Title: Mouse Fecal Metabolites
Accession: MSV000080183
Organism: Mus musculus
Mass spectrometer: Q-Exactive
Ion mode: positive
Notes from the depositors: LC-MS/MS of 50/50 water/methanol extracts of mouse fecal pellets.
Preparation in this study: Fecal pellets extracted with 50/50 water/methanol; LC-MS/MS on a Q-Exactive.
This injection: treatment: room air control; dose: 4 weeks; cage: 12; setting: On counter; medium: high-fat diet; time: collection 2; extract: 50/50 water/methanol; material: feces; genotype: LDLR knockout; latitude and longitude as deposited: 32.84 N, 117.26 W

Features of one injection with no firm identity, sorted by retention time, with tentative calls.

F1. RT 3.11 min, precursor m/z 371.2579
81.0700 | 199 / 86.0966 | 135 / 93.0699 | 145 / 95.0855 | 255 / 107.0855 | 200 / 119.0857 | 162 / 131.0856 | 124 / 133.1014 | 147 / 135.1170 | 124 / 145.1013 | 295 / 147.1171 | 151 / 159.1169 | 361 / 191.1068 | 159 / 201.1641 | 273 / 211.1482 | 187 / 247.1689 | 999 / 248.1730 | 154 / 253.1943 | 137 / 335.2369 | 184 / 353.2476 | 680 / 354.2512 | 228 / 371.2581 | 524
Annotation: Neutral losses: H2O to 353.2476, 2 H2O to 335.2369. Small ions: 159.1169 C12H15+, 147.1171 C11H15+, 145.1013 C11H13+, 135.1170 C10H15+, 133.1014 C10H13+, 131.0856 C10H11+, 119.0857 C9H11+, 107.0855 C8H11+, 95.0855 C7H11+, 93.0699 C7H9+, 86.0966 C5H12N+, 81.0700 C6H9+. No confident formula. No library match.

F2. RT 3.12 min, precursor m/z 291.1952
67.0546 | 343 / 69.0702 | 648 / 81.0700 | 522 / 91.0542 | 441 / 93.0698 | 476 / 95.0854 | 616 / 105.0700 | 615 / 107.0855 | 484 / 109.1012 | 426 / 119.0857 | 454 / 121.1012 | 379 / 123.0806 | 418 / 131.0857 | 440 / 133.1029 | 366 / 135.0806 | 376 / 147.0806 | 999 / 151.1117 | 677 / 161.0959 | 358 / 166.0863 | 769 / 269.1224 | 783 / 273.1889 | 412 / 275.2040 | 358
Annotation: Small ions: 131.0857 C10H11+, 121.1012 C9H13+, 119.0857 C9H11+, 109.1012 C8H13+, 107.0855 C8H11+, 105.0700 C8H9+, 95.0854 C7H11+, 93.0698 C7H9+, 91.0542 C7H7+, 81.0700 C6H9+, 69.0702 C5H9+, 67.0546 C5H7+. No confident formula. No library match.

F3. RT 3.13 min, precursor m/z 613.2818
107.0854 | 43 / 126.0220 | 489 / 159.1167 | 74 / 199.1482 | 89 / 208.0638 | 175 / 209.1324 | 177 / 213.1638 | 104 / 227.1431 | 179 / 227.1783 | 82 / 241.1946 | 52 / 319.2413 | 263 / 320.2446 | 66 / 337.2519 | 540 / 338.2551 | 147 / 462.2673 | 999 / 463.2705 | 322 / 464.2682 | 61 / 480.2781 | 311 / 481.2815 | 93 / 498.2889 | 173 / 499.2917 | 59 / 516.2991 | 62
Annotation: Tentatively 3-Sulfocholyltaurine, CC(CCC(=O)NCCS(=O)(=O)O)C1CCC2C3C(O)CC4CC(OS(=O)(=O)O)CCC4(C)C3CC(O)C12C or a related isomer (C26H45NO10S2, [M+NH4]+). Likely class: Steroids and steroid derivatives. Confidence 0.52.
Peak formulas, by exact mass: 516.2991 = C26H46NO7S+ (loss of H3NO3S); 498.2889 = C23H48NO6S2+; 464.2682 = C22H42NO7S+; 462.2673 = C22H40NO9+; 241.1946 = C18H25+; 227.1783 = C17H23+; 227.1431 = C16H19O+; 213.1638 = C16H21+; 208.0638 = C7H14NO4S+; 199.1482 = C15H19+; 159.1167 = C12H15+; 126.0220 = C2H8NO3S+; 107.0854 = C8H11+
Possible structures for C26H45NO10S2 [M+NH4]+ (probability): 3-Sulfocholyltaurine, CC(CCC(=O)NCCS(=O)(=O)O)C1CCC2C3C(O)CC4CC(OS(=O)(=O)O)CCC4(C)C3CC(O)C12C: 0.28; CC(CCC(=O)NCCS(=O)(=O)O)C1CCC2C3C(OS(=O)(=O)O)CC4CC(O)CCC4(C)C3CC(O)C12C: 0.14; CC(CCC(=O)NCCS(=O)(=O)O)C1CCC2C3C(O)CC4CC(O)CCC4(C)C3CC(OS(=O)(=O)O)C12C (in silico): 0.03; something else: 0.55

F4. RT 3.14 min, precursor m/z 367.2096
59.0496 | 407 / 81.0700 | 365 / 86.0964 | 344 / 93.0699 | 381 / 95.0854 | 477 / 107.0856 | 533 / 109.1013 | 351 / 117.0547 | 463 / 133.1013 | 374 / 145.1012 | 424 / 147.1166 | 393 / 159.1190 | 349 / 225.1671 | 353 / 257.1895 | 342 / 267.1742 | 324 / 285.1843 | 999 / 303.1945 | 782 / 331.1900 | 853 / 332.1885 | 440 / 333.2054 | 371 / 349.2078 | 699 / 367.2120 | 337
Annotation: Neutral losses: 2 H2O to 331.1900, CH2O2 + H2O to 303.1945. Small ions: 147.1166 C11H15+, 145.1012 C11H13+, 133.1013 C10H13+, 117.0547 C5H9O3+, 109.1013 C8H13+, 107.0856 C8H11+, 95.0854 C7H11+, 93.0699 C7H9+, 86.0964 C5H12N+, 81.0700 C6H9+, 59.0496 C3H7O+. No confident formula. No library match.

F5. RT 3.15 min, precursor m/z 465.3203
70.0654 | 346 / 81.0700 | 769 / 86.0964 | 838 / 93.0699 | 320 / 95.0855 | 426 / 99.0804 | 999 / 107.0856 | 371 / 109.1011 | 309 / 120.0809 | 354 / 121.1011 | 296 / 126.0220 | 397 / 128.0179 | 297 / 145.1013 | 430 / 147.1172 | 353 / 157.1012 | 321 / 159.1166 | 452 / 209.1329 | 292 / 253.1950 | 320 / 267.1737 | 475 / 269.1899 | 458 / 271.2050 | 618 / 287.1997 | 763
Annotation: Small ions: 159.1166 C12H15+, 157.1012 C12H13+, 147.1172 C11H15+, 145.1013 C11H13+, 121.1011 C9H13+, 120.0809 C8H10N+, 109.1011 C8H13+, 107.0856 C8H11+, 95.0855 C7H11+, 93.0699 C7H9+, 86.0964 C5H12N+, 81.0700 C6H9+, 70.0654 C4H8N+. No confident formula. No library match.

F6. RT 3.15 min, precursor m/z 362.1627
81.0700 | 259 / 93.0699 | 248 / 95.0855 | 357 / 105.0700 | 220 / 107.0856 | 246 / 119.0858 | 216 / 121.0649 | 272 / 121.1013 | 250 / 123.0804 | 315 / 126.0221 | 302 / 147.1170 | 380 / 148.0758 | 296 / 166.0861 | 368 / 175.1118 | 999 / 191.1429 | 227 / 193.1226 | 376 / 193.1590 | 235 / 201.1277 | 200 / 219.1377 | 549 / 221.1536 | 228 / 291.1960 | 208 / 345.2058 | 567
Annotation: Best ion formula, uncertain: C16H28NO6S+. This ion alone may not settle the call. Confidence 0.81.
Peak formulas, by exact mass: 221.1536 = C14H21O2+; 219.1377 = C14H19O2+; 201.1277 = C14H17O+; 193.1590 = C13H21O+; 193.1226 = C12H17O2+; 191.1429 = C13H19O+; 175.1118 = C12H15O+; 166.0861 = C9H12NO2+; 148.0758 = C9H10NO+; 147.1170 = C11H15+; 126.0221 = C2H8NO3S+; 123.0804 = C8H11O+; 121.1013 = C9H13+; 121.0649 = C8H9O+; 119.0858 = C9H11+; 107.0856 = C8H11+; 105.0700 = C8H9+; 95.0855 = C7H11+; 93.0699 = C7H9+; 81.0700 = C6H9+

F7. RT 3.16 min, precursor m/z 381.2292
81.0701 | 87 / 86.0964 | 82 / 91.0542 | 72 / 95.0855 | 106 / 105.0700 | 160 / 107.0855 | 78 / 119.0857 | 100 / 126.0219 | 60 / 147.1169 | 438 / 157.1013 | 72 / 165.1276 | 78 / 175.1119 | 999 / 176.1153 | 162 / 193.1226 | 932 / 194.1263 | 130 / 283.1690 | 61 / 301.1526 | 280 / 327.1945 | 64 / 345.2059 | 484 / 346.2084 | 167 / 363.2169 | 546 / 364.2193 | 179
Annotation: Likely formula C21H32O6 ([M+H]+, ion C21H33O6+). Confidence 0.74.
Peak formulas, by exact mass: 363.2169 = C21H31O5+ (loss of H2O); 345.2059 = C21H29O4+ (loss of 2 H2O); 327.1945 = C21H27O3+ (loss of 3 H2O); 283.1690 = C19H23O2+ (loss of C2H10O4); 193.1226 = C12H17O2+; 175.1119 = C12H15O+; 165.1276 = C11H17O+; 157.1013 = C12H13+; 147.1169 = C11H15+; 119.0857 = C9H11+; 107.0855 = C8H11+; 105.0700 = C8H9+; 95.0855 = C7H11+; 91.0542 = C7H7+; 81.0701 = C6H9+

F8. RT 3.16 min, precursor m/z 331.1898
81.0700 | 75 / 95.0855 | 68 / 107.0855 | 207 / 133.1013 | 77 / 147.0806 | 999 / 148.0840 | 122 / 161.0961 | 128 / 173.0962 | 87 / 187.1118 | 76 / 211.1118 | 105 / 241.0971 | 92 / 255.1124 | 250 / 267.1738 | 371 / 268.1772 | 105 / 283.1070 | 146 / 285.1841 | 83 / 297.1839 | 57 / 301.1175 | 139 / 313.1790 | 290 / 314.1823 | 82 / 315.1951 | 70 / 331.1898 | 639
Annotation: Likely formula C20H26O4 ([M+H]+, ion C20H27O4+). Confidence 0.84.
Peak formulas, by exact mass: 331.1898 = C20H27O4+ (precursor); 313.1790 = C20H25O3+ (loss of H2O); 285.1841 = C19H25O2+ (loss of CH2O2); 267.1738 = C19H23O+ (loss of CH2O2 + H2O); 211.1118 = C15H15O+; 187.1118 = C13H15O+; 173.0962 = C12H13O+; 161.0961 = C11H13O+; 147.0806 = C10H11O+; 133.1013 = C10H13+; 107.0855 = C8H11+; 95.0855 = C7H11+; 81.0700 = C6H9+
Possible structures for C20H26O4 [M+H]+ (probability): 15-Hydroxy-7-oxodehydroabietic acid, CC(C)(O)c1ccc2c(c1)C(=O)CC1C(C)(C(=O)O)CCCC21C: 0.14; something else: 0.86

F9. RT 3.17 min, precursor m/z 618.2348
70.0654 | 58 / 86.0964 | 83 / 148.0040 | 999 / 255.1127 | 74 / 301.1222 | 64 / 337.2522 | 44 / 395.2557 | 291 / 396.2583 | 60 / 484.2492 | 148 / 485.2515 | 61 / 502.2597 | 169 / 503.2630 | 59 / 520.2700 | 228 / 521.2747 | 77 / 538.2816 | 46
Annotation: Tentatively 3-Sulfocholyltaurine, CC(CCC(=O)NCCS(=O)(=O)O)C1CCC2C3C(O)CC4CC(OS(=O)(=O)O)CCC4(C)C3CC(O)C12C or a related isomer (C26H45NO10S2, [M+Na]+). Likely class: Steroids and steroid derivatives. This scan alone may not settle the call. Confidence 0.51.
Peak formulas, by exact mass: 538.2816 = C26H45NNaO7S+ (loss of SO3); 520.2700 = C26H43NNaO6S+ (loss of H2O4S); 86.0964 = C5H12N+; 70.0654 = C4H8N+
Possible structures for C26H45NO10S2 [M+Na]+ (probability): 3-Sulfocholyltaurine, CC(CCC(=O)NCCS(=O)(=O)O)C1CCC2C3C(O)CC4CC(OS(=O)(=O)O)CCC4(C)C3CC(O)C12C: 0.11; CC(CCC(=O)NCCS(=O)(=O)O)C1CCC2C3C(OS(=O)(=O)O)CC4CC(O)CCC4(C)C3CC(O)C12C: 0.07; CC(CCC(=O)NCCS(=O)(=O)O)C1CCC2C3C(OS(=O)(=O)O)C(O)C4CC(O)CCC4(C)C3CCC12C: 0.06; something else: 0.76

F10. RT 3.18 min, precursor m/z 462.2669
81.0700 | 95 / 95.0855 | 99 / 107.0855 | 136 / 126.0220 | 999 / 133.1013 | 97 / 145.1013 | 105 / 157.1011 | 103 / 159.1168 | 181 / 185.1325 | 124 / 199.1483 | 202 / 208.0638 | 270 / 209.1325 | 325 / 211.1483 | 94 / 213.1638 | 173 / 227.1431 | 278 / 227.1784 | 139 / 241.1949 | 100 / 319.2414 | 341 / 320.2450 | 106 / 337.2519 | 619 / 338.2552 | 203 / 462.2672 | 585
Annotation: Best ion formula, uncertain: C26H40NO4S+. Confidence 0.64.
Peak formulas, by exact mass: 462.2672 = C26H40NO4S+ (precursor); 337.2519 = C24H33O+; 319.2414 = C24H31+; 241.1949 = C18H25+; 227.1784 = C17H23+; 227.1431 = C16H19O+; 213.1638 = C16H21+; 211.1483 = C16H19+; 209.1325 = C16H17+; 208.0638 = C7H14NO4S+; 199.1483 = C15H19+; 185.1325 = C14H17+; 159.1168 = C12H15+; 157.1011 = C12H13+; 145.1013 = C11H13+; 133.1013 = C10H13+; 126.0220 = C2H8NO3S+; 107.0855 = C8H11+; 95.0855 = C7H11+; 81.0700 = C6H9+

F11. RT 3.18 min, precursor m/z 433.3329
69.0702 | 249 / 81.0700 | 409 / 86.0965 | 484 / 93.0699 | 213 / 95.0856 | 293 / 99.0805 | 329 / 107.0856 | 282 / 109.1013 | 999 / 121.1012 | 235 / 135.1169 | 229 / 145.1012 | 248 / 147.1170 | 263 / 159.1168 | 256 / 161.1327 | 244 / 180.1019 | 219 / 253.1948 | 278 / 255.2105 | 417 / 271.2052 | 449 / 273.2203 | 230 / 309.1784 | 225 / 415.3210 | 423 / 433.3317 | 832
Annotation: Neutral losses: H2O to 415.3210. Small ions: 161.1327 C12H17+, 159.1168 C12H15+, 147.1170 C11H15+, 145.1012 C11H13+, 135.1169 C10H15+, 121.1012 C9H13+, 109.1013 C8H13+, 107.0856 C8H11+, 95.0856 C7H11+, 93.0699 C7H9+, 86.0965 C5H12N+, 81.0700 C6H9+, 69.0702 C5H9+. No confident formula. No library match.

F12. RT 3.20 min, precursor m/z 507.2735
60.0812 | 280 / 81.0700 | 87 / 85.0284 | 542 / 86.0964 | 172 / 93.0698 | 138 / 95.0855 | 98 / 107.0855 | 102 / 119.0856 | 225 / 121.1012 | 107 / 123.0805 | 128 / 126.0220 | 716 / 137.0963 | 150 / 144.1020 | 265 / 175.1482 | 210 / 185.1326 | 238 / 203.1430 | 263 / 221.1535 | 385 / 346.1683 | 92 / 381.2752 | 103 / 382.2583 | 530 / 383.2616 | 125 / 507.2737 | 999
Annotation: Likely formula C23H42N2O8S ([M+H]+, ion C23H43N2O8S+). Confidence 0.78.
Peak formulas, by exact mass: 507.2737 = C23H43N2O8S+ (precursor); 382.2583 = C21H36NO5+; 381.2752 = C21H37N2O4+; 346.1683 = C16H28NO5S+; 221.1535 = C14H21O2+; 203.1430 = C14H19O+; 185.1326 = C14H17+; 175.1482 = C13H19+; 144.1020 = C7H14NO2+; 137.0963 = C9H13O+; 126.0220 = C2H8NO3S+; 123.0805 = C8H11O+; 121.1012 = C9H13+; 119.0856 = C9H11+; 107.0855 = C8H11+; 95.0855 = C7H11+; 93.0698 = C7H9+; 86.0964 = C5H12N+; 85.0284 = C4H5O2+; 81.0700 = C6H9+; 60.0812 = C3H10N+
Possible structures for C23H42N2O8S [M+H]+ (probability): C[N+](C)(C)CC(CC(=O)[O-])OC(=O)CCCCCCCC=CCCCC(=O)NCCS(=O)(=O)O (in silico): 0.11; something else: 0.89

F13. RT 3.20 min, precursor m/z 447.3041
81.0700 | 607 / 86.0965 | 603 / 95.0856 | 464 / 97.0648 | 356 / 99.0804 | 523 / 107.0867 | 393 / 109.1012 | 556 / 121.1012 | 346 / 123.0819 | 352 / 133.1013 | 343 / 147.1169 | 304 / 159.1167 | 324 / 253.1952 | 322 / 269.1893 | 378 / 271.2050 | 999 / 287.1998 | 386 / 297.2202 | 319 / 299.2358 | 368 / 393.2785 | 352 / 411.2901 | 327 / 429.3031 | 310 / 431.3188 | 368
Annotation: Small ions: 159.1167 C12H15+, 147.1169 C11H15+, 133.1013 C10H13+, 121.1012 C9H13+, 109.1012 C8H13+, 107.0867 C8H11+, 95.0856 C7H11+, 86.0965 C5H12N+, 81.0700 C6H9+. No confident formula. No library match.

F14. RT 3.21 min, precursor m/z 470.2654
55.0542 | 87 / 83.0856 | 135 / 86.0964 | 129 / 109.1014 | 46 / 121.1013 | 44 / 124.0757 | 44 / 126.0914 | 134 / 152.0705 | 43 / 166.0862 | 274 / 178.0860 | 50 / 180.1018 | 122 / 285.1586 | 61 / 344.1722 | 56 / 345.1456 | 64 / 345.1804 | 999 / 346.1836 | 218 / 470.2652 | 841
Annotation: Small ions: 86.0964 C5H12N+, 83.0856 C6H11+, 55.0542 C4H7+. Ranked ion formulas (unconfirmed): C26H36N3O5+ (score 0.20, explains 93%). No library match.

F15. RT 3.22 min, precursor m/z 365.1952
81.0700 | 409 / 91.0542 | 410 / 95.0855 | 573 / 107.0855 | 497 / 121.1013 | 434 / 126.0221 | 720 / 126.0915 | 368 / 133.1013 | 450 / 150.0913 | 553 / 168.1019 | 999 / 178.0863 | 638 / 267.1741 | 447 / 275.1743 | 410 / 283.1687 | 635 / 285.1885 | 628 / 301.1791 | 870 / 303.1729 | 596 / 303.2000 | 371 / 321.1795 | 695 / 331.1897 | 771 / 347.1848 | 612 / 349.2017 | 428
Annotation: Neutral losses: H2O to 347.1848, CH2O2 + H2O to 301.1791. Small ions: 133.1013 C10H13+, 121.1013 C9H13+, 107.0855 C8H11+, 95.0855 C7H11+, 91.0542 C7H7+, 81.0700 C6H9+. No confident formula. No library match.

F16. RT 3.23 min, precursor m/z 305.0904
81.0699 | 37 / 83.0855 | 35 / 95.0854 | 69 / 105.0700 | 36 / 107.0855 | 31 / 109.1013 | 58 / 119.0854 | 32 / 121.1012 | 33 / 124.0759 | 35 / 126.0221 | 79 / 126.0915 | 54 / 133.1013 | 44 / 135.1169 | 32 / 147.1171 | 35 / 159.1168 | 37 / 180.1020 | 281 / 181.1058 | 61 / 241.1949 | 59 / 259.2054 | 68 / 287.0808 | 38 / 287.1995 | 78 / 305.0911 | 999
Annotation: Best ion formula, uncertain: C18H13N2O3+. The call may need more than this one scan.

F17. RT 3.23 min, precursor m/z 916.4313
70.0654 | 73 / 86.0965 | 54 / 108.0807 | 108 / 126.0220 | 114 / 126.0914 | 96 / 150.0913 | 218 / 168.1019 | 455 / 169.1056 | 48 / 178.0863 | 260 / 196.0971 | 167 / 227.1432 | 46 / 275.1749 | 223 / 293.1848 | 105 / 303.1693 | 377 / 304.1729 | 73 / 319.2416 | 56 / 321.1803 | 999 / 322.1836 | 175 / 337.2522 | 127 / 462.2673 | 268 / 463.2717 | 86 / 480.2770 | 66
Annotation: Small ions: 108.0807 C7H10N+, 86.0965 C5H12N+, 70.0654 C4H8N+. No confident formula. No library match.

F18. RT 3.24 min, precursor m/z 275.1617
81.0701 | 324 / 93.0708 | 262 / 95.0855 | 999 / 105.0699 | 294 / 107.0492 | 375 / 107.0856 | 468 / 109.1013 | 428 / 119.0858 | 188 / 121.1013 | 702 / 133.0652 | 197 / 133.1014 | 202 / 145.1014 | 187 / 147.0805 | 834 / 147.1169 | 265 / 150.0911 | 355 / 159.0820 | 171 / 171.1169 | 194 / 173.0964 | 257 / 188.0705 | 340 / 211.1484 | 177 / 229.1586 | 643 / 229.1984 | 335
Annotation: Small ions: 147.1169 C11H15+, 133.1014 C10H13+, 121.1013 C9H13+, 119.0858 C9H11+, 109.1013 C8H13+, 107.0856 C8H11+, 105.0699 C8H9+, 95.0855 C7H11+, 93.0708 C7H9+, 81.0701 C6H9+. No confident formula. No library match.

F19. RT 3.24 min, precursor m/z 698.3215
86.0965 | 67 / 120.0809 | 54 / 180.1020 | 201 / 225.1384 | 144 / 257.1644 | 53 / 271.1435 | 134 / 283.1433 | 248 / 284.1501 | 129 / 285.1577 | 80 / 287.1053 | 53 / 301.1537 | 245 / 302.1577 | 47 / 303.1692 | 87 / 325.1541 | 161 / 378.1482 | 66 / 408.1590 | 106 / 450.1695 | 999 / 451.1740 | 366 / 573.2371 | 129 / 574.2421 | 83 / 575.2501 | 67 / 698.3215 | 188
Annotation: Likely formula C35H47N5O8S ([M+H]+, ion C35H48N5O8S+). Likely class: Tetrapyrroles and derivatives. Confidence 0.85.
Peak formulas, by exact mass: 698.3215 = C35H48N5O8S+ (precursor); 574.2421 = C33H36NO8+; 573.2371 = C28H37N4O7S+; 408.1590 = C19H26N3O5S+; 257.1644 = C16H21N2O+; 180.1020 = C10H14NO2+; 120.0809 = C8H10N+; 86.0965 = C5H12N+

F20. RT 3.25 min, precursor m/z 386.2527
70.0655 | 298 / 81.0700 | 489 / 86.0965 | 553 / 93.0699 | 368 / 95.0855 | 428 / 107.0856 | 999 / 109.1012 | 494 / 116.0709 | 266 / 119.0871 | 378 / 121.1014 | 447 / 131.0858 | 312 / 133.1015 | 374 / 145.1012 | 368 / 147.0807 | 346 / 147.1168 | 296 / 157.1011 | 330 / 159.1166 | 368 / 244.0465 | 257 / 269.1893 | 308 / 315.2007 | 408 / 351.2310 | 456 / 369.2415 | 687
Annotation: Best ion formula, uncertain: C20H36NO6+. Confidence 0.76.
Peak formulas, by exact mass: 269.1893 = C19H25O+; 159.1166 = C12H15+; 157.1011 = C12H13+; 147.1168 = C11H15+; 147.0807 = C10H11O+; 145.1012 = C11H13+; 133.1015 = C10H13+; 131.0858 = C10H11+; 121.1014 = C9H13+; 109.1012 = C8H13+; 107.0856 = C8H11+; 95.0855 = C7H11+; 93.0699 = C7H9+; 81.0700 = C6H9+

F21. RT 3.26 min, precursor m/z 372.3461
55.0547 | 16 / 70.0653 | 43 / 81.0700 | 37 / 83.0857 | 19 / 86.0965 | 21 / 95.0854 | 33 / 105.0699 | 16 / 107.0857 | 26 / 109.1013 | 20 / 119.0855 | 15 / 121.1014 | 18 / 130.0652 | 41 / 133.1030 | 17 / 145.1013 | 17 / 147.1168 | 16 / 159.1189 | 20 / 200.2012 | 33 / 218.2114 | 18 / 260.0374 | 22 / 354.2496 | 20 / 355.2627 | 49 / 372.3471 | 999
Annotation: Best ion formula, uncertain: C22H46NO3+. This scan alone may not settle the call. Confidence 0.86.
Peak formulas, by exact mass: 372.3471 = C22H46NO3+ (precursor); 218.2114 = C12H28NO2+; 200.2012 = C12H26NO+; 147.1168 = C11H15+; 145.1013 = C11H13+; 121.1014 = C9H13+; 119.0855 = C9H11+; 109.1013 = C8H13+; 107.0857 = C8H11+; 105.0699 = C8H9+; 95.0854 = C7H11+; 86.0965 = C5H12N+; 83.0857 = C6H11+; 81.0700 = C6H9+; 70.0653 = C4H8N+; 55.0547 = C4H7+

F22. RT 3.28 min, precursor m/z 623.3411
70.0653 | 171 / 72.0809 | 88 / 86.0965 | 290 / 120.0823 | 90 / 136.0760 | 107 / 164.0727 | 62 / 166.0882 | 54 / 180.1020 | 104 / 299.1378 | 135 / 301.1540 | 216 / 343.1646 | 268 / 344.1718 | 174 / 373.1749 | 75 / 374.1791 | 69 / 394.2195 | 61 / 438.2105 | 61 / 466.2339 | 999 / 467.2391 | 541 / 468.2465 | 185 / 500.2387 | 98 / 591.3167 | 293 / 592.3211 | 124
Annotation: Neutral losses: CH4O to 591.3167. Small ions: 86.0965 C5H12N+, 72.0809 C4H10N+, 70.0653 C4H8N+. No confident formula. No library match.
